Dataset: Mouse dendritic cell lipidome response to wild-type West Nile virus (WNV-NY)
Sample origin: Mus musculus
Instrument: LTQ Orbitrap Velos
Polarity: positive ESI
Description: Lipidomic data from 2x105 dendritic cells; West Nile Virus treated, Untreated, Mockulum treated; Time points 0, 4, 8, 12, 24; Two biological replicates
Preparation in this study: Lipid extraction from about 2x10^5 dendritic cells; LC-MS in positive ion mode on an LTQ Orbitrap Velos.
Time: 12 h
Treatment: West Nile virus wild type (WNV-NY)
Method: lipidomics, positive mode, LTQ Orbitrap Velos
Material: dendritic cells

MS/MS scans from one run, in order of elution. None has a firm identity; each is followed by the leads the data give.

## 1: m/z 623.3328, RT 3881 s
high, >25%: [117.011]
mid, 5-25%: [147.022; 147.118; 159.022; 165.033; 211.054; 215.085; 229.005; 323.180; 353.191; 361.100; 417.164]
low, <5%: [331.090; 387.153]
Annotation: Ranked ion formulas (unconfirmed): C33H53O7P2+ (100% of fragment height).

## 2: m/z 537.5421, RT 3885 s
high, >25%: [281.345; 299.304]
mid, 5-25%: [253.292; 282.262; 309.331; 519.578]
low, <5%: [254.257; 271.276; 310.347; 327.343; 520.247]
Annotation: Composition C34H69N2O2+; not identified further. A better scan would help confirm this. Much of the strong signal is not assigned to this ion.

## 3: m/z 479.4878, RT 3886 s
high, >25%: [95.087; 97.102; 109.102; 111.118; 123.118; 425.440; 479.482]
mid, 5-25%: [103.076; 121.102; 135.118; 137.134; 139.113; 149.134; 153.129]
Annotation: Best ion formula, uncertain: C32H63O2+.
Peaks:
  95.087 C7H11+
  97.102 C7H13+
  103.076 C5H11O2+
  109.102 C8H13+
  111.118 C8H15+
  121.102 C9H13+
  123.118 C9H15+
  135.118 C10H15+
  137.134 C10H17+
  139.113 C9H15O+
  149.134 C11H17+
  153.129 C10H17O+
  425.440 C28H57O2+ (C4H6 lost)
  479.482 C32H63O2+ precursor

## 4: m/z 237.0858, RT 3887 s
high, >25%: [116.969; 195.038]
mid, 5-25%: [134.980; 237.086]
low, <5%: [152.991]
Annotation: Likely calcium adduct ion: CaC8H21O3S+.

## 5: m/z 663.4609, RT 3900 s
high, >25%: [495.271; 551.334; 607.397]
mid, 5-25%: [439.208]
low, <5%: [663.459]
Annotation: Likely Tris(2,4-di-tert-butylphenyl)phosphate, CC(C)(C)c1ccc(OP(=O)(Oc2ccc(C(C)(C)C)cc2C(C)(C)C)Oc2ccc(C(C)(C)C)cc2C(C)(C)C)c(C(C)(C)C)c1 (C42H63O4P, [M+H]+). Likely class: Organic phosphoric acids and derivatives.
Peaks:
  439.208 C26H32O4P+
  495.271 C30H40O4P+
  551.334 C34H48O4P+
  607.397 C38H56O4P+ (C4H8 lost)
  663.459 C42H64O4P+ precursor
Chance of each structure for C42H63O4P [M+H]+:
  Tris(2,4-di-tert-butylphenyl)phosphate, CC(C)(C)c1ccc(OP(=O)(Oc2ccc(C(C)(C)C)cc2C(C)(C)C)Oc2ccc(C(C)(C)C)cc2C(C)(C)C)c(C(C)(C)C)c1, p=0.80
  tris(3,5-ditert-butylphenyl) phosphate, CC(C)(C)c1cc(OP(=O)(Oc2cc(C(C)(C)C)cc(C(C)(C)C)c2)Oc2cc(C(C)(C)C)cc(C(C)(C)C)c2)cc(C(C)(C)C)c1, p=0.04
  none of these, p=0.16

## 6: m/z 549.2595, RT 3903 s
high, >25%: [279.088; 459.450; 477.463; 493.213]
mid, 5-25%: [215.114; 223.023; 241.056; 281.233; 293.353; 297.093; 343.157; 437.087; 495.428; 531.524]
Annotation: Best ion formula, uncertain: C29H43O6P2+. A better scan would help confirm this. Much of the strong signal is not assigned to this ion.

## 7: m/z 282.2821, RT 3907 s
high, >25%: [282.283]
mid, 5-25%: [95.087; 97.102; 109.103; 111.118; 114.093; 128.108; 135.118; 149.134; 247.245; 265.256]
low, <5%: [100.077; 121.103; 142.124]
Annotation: A weak lead: FA 18:1 amide, C18H35NO, [M+H]+.
Peaks:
  95.087 C7H11+
  97.102 C7H13+
  100.077 C5H10NO+
  109.103 C8H13+
  111.118 C8H15+
  114.093 C6H12NO+
  121.103 C9H13+
  128.108 C7H14NO+
  135.118 C10H15+
  142.124 C8H16NO+
  149.134 C11H17+
  247.245 C18H31+ (H2O + NH3 lost)
  265.256 C18H33O+ (NH3 lost)
  282.283 C18H36NO+ precursor

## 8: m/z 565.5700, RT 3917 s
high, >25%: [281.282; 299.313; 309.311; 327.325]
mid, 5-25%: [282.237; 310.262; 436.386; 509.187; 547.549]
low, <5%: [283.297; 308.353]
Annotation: Composition C36H73N2O2+; not identified further. A better scan would help confirm this. Much of the strong signal is not assigned to this ion.

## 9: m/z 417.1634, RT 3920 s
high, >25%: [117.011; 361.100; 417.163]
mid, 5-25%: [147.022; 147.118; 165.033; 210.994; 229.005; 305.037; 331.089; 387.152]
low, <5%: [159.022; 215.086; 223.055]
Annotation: Tentatively CC(C)(C)c1ccc(OP2OCC3(COP(O)OC3)CO2)c(C(C)(C)C)c1 or a related isomer (C19H30O6P2, [M+H]+).
Peaks:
  147.022 C5H8O3P+
  147.118 C11H15+
  210.994 C5H9O5P2+
  305.037 C11H15O6P2+
  331.089 C14H21O5P2+ (C5H10O lost)
  361.100 C15H23O6P2+ (C4H8 lost)
  387.152 C18H29O5P2+ (CH2O lost)
  417.163 C19H31O6P2+ precursor
Chance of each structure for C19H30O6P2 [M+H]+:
  CC(C)(C)c1ccc(OP2OCC3(COP(O)OC3)CO2)c(C(C)(C)C)c1, p=0.35
  CC(C)(C)c1cccc(C(C)(C)C)c1OP1OCC2(COP(O)OC2)CO1 (in silico), p=0.03
  none of these, p=0.62

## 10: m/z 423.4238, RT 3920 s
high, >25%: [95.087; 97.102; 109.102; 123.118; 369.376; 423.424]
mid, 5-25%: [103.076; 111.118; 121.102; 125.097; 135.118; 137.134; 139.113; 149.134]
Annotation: Ranked ion formulas (unconfirmed): C28H55O2+ (97% of fragment height). If right, neutral C28H54O2, [M+H]+. Under C28H55O2+: fragment formulas: 369.376 C24H49O2+, 149.134 C11H17+, 139.113 C9H15O+, 137.134 C10H17+, 135.118 C10H15+, 125.097 C8H13O+, 123.118 C9H15+, 121.102 C9H13+, 111.118 C8H15+, 109.102 C8H13+, 103.076 C5H11O2+, 97.102 C7H13+, 95.087 C7H11+.

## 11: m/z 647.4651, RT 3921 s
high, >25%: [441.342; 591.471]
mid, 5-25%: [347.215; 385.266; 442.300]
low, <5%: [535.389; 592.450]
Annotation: Composition C42H64O3P+; not identified further. A better scan would help confirm this.

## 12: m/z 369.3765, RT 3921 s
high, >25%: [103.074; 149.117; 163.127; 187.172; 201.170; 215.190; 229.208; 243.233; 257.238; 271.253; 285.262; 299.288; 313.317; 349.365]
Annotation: Best ion formula, uncertain: C24H49O2+. A better scan would help confirm this. Much of the strong signal is not assigned to this ion.

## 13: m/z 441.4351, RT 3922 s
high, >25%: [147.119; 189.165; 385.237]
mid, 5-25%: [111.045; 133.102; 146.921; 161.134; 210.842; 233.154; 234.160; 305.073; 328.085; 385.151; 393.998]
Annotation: Ranked ion formulas (unconfirmed): C28H57O3+ (39% of fragment height).

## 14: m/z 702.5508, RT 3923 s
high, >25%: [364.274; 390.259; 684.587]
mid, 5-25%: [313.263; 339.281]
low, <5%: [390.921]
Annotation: Composition C39H77NO7P+; not identified further. Likely class: Glycerophospholipids. A better scan would help confirm this.

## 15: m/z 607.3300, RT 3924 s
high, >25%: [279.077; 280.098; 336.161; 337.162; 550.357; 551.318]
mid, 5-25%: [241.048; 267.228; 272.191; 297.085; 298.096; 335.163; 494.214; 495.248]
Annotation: Best ion formula, uncertain: C33H51O6P2+. The selected precursor is its M+2 isotope peak.

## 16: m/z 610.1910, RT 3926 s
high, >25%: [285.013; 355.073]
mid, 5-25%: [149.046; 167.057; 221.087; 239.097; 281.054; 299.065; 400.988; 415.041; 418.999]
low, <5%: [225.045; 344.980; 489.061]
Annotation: Likely siloxane background ion.

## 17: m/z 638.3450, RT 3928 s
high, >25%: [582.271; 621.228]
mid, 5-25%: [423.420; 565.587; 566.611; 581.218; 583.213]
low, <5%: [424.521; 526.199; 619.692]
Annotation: Best ion formula, uncertain: C33H54NO7P2+. Another ion of the same compound would help confirm this.

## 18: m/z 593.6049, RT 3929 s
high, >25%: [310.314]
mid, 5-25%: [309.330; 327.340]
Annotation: Likely CCCCCCCCCCCCCCCCCC(=O)NCCNC(=O)CCCCCCCCCCCCCCCCC or a close isomer (C38H76N2O2, [M+H]+).
Peaks:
  309.330 C20H41N2+
  310.314 C20H40NO+
  327.340 C20H43N2O+
Chance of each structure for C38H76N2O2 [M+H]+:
  CCCCCCCCCCCCCCCCCC(=O)NCCNC(=O)CCCCCCCCCCCCCCCCC, p=0.75
  none of these, p=0.25

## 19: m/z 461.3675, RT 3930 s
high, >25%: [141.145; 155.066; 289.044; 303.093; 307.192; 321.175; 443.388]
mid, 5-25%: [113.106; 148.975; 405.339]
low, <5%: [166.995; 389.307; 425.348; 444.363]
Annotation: Best ion formula, uncertain: C29H49O4+. A better scan would help confirm this. Much of the strong signal is not assigned to this ion.

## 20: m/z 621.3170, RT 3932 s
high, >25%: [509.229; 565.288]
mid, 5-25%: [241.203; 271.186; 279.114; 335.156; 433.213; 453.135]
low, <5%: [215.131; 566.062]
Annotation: Likely formula C33H50O7P2 ([M+H]+, ion C33H51O7P2+). A better scan would help confirm this.
Peaks:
  279.114 C8H25O6P2+
  433.213 C24H35O3P2+
  509.229 C26H39O6P2+
  565.288 C30H47O6P2+ (C3H4O lost)
Chance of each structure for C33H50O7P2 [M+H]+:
  CC(C)(C)c1ccc(OP2OCC3(CO2)COP(=O)(Oc2ccc(C(C)(C)C)cc2C(C)(C)C)OC3)c(C(C)(C)C)c1, p=0.29
  CC(C)(C)c1ccc(OP2(=O)OCC3(CO2)COP(=O)(c2ccc(C(C)(C)C)cc2C(C)(C)C)OC3)c(C(C)(C)C)c1 (in silico), p=0.03
  none of these, p=0.68

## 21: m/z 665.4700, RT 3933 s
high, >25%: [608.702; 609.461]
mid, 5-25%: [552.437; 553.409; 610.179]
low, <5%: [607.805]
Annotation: Best ion formula, uncertain: C42H64O4P+. The selected precursor is its M+2 isotope peak.

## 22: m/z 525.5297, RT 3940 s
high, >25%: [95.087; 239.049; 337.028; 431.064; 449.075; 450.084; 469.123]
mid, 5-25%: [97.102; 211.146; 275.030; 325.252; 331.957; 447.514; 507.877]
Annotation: Likely inorganic or metal-containing ion. A better scan would help confirm this.

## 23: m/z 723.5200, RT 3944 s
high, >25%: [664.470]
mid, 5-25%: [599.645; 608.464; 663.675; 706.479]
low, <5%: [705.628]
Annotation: Ranked ion formulas (unconfirmed): C38H76O10P+ (61% of fragment height).

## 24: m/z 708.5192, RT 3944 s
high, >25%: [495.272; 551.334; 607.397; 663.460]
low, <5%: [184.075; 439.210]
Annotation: Ranked ion formulas (unconfirmed): C37H75NO9P+ (97% of fragment height). Precursor loses C2H7N to 663.460.

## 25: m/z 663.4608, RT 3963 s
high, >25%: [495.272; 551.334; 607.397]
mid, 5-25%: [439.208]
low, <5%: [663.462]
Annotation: Likely Tris(2,4-di-tert-butylphenyl)phosphate, CC(C)(C)c1ccc(OP(=O)(Oc2ccc(C(C)(C)C)cc2C(C)(C)C)Oc2ccc(C(C)(C)C)cc2C(C)(C)C)c(C(C)(C)C)c1 (C42H63O4P, [M+H]+). Likely class: Organic phosphoric acids and derivatives.
Peaks:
  439.208 C26H32O4P+
  495.272 C30H40O4P+
  551.334 C34H48O4P+
  607.397 C38H56O4P+ (C4H8 lost)
  663.462 C42H64O4P+ precursor
Chance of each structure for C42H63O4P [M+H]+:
  Tris(2,4-di-tert-butylphenyl)phosphate, CC(C)(C)c1ccc(OP(=O)(Oc2ccc(C(C)(C)C)cc2C(C)(C)C)Oc2ccc(C(C)(C)C)cc2C(C)(C)C)c(C(C)(C)C)c1, p=0.80
  tris(3,5-ditert-butylphenyl) phosphate, CC(C)(C)c1cc(OP(=O)(Oc2cc(C(C)(C)C)cc(C(C)(C)C)c2)Oc2cc(C(C)(C)C)cc(C(C)(C)C)c2)cc(C(C)(C)C)c1, p=0.04
  none of these, p=0.16

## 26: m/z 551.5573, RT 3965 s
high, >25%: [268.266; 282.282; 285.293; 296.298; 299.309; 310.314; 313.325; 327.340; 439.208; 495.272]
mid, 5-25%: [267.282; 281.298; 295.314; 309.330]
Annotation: Best ion formula, uncertain: C35H71N2O2+.
Peaks:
  267.282 C17H35N2+
  268.266 C17H34NO+
  281.298 C18H37N2+
  282.282 C18H36NO+
  285.293 C17H37N2O+
  295.314 C19H39N2+
  296.298 C19H38NO+
  299.309 C18H39N2O+
  309.330 C20H41N2+
  310.314 C20H40NO+
  313.325 C19H41N2O+
  327.340 C20H43N2O+
Chance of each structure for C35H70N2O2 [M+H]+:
  N-[2-(hexadecanoylamino)ethyl]heptadecanamide, CCCCCCCCCCCCCCCCC(=O)NCCNC(=O)CCCCCCCCCCCCCCC, p=0.10
  N-[(hexadecanoylamino)methyl]octadecanamide, CCCCCCCCCCCCCCCCCC(=O)NCNC(=O)CCCCCCCCCCCCCCC, p=0.04
  none of these, p=0.86

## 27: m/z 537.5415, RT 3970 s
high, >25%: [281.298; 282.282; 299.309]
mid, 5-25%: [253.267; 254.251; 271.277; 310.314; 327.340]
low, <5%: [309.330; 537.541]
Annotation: Likely formula C34H68N2O2 ([M+H]+, ion C34H69N2O2+).
Peaks:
  253.267 C16H33N2+
  254.251 C16H32NO+
  271.277 C16H35N2O+
  281.298 C18H37N2+
  282.282 C18H36NO+
  299.309 C18H39N2O+
  309.330 C20H41N2+
  310.314 C20H40NO+
  327.340 C20H43N2O+
  537.541 C34H69N2O2+ precursor
Chance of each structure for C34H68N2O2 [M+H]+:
  N-[2-(hexadecanoylamino)ethyl]hexadecanamide, CCCCCCCCCCCCCCCC(=O)NCCNC(=O)CCCCCCCCCCCCCCC, p=0.30
  CCCCCCCCCCCCCCCCCC(=O)NCCNC(=O)CCCCCCCCCCCCC (in silico), p=0.04
  none of these, p=0.66

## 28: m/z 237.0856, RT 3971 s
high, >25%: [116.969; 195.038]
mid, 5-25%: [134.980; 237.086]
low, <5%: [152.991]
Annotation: Likely calcium adduct ion: CaC8H21O3S+.

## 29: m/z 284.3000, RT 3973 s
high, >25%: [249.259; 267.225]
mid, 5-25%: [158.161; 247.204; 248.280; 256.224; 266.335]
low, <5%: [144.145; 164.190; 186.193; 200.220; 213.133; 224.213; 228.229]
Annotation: Best ion formula, uncertain: C18H38NO+. May be an in-source fragment. Much of the strong signal is not assigned to this ion.
